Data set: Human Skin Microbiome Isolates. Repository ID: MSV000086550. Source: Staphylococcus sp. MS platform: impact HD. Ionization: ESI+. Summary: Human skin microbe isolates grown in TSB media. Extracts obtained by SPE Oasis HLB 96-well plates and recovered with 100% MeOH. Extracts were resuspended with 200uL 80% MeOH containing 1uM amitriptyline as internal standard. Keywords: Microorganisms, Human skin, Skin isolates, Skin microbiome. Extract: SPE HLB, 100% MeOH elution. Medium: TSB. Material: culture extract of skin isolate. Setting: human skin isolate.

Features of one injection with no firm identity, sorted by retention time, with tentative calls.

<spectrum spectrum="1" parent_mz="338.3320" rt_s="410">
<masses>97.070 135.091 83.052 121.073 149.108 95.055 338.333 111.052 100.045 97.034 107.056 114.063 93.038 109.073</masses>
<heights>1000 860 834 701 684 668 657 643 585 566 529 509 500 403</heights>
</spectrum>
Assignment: Small ions: 135.091 C8H11N2+. No formula scored well. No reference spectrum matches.

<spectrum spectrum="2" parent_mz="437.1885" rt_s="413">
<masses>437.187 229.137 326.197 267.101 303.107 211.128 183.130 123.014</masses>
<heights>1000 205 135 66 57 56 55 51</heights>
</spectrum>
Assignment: Tentative formulas, best first: C18H34N2O6PS+ (100% of fragment height). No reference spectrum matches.

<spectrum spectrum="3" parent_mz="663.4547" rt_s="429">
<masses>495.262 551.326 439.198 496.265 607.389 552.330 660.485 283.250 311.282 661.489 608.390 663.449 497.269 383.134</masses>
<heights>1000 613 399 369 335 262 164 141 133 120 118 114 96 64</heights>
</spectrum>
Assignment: The ion is C42H64O4P+. This scan alone may not settle the call.

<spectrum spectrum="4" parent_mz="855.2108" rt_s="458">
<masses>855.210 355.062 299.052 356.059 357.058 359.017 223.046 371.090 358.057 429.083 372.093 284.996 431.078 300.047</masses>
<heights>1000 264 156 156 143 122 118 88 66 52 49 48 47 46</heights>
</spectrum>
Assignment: Best ion formula, uncertain: C42H40NaO18+. This scan alone may not settle the call.
Peaks: 299.052 C14H12NaO6+; 300.047 C12H12O9+•; 357.058 C16H14NaO8+; 371.090 C21H16NaO5+; 429.083 C21H17O10+; 855.210 C42H40NaO18+ precursor

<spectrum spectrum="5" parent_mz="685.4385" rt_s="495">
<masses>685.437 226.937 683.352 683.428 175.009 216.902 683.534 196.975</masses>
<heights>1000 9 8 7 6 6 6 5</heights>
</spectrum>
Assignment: The ion is C42H63NaO4P+. Another ion of the same compound would help confirm this.

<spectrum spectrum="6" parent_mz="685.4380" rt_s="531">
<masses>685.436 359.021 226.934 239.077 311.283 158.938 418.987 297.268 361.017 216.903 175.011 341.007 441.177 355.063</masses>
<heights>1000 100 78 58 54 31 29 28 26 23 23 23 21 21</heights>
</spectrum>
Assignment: Best ion formula, uncertain: C42H63NaO4P+. Another ion of the same compound would help confirm this.

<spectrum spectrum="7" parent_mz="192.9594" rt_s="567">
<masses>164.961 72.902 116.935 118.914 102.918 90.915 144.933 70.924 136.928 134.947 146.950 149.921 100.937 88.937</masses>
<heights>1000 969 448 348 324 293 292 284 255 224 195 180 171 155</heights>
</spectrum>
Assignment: Likely inorganic or metal-containing ion.

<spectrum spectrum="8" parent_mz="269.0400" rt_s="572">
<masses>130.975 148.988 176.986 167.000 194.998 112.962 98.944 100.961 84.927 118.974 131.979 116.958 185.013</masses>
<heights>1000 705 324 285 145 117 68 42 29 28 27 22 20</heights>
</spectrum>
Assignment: Likely inorganic or metal-containing ion.

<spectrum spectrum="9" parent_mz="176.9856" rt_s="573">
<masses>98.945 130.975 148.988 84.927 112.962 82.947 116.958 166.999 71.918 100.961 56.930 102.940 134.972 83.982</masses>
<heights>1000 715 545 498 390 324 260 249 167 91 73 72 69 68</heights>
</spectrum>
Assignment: Likely inorganic or metal-containing ion.

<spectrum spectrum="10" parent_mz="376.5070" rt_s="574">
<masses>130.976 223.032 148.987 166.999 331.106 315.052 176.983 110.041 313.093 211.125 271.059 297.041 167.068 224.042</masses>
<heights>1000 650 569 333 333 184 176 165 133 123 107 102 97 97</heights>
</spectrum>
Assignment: Likely inorganic or metal-containing ion. This scan alone may not settle the call.

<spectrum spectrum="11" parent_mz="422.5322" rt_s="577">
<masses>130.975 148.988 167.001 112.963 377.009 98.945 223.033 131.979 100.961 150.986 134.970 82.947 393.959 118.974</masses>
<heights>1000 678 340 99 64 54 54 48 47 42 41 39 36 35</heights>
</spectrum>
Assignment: Likely inorganic or metal-containing ion.

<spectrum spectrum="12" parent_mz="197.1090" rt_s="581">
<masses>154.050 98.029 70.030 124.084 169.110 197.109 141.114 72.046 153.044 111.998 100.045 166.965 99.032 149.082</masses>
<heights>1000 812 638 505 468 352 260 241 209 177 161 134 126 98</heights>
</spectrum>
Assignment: Likely inorganic or metal-containing ion. This scan alone may not settle the call.

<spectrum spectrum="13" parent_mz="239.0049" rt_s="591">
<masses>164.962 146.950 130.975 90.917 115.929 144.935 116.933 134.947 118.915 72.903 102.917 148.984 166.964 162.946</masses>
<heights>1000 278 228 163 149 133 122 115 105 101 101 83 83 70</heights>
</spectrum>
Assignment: Likely inorganic or metal-containing ion.
